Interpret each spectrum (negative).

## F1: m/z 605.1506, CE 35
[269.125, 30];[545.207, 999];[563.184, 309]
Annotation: Tentative composition C28H29O15-. A better scan would help confirm this. Some main peaks are unassigned, so the spectrum may be mixed. It comes off at 47.5 min.

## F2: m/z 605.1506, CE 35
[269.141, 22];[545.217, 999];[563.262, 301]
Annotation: Tentative composition C28H29O15-. A better scan would help confirm this. Some main peaks are unassigned, so the spectrum may be mixed. It comes off at 47.6 min.

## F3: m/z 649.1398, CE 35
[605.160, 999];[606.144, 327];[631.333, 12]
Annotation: Tentative composition C29H29O17-. This ion alone may not settle the call. Some main peaks are unassigned, so the spectrum may be mixed. It comes off at 47.6 min.

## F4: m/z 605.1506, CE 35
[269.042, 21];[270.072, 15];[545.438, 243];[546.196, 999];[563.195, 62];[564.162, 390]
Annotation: Tentative composition C28H29O15-. A better scan would help confirm this. Some main peaks are unassigned, so the spectrum may be mixed. It comes off at 47.6 min.

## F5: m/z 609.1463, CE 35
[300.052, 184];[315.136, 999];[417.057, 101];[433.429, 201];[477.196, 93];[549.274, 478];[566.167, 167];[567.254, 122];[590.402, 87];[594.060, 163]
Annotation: Tentative composition C27H29O16-. A better scan would help confirm this. Some main peaks are unassigned, so the spectrum may be mixed. It comes off at 47.8 min.

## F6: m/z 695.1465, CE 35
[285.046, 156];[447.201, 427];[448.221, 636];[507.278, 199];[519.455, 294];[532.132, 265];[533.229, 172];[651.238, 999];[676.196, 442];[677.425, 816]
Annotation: Tentative composition C30H31O19-. Some main peaks are unassigned, so the spectrum may be mixed. It comes off at 47.8 min.

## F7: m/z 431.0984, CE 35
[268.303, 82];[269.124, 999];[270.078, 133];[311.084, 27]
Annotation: Ion formula C21H19O10-; adduct and structure open. A better scan would help confirm this. Some main peaks are unassigned, so the spectrum may be mixed. It comes off at 47.9 min.

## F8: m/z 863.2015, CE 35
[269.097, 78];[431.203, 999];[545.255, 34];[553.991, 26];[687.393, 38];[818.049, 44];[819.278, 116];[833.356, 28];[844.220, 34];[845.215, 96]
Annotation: Tentative composition C42H39O20-. A better scan would help confirm this. It comes off at 48.0 min.
Assigned peaks: 431.203 = C31H27O2- | 269.097 = C20H13O-

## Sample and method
Listed for the study as a whole: Petroselinum crispum, blank sample
Acquired on: LTQ-FT (Thermo Fisher Scientific)
Sample metadata: organism: Petroselinum crispum; tissue: shoot; cultivar: Paramount; treatment: greenhouse grown
Study: LC-MS analysis of parsley
Repository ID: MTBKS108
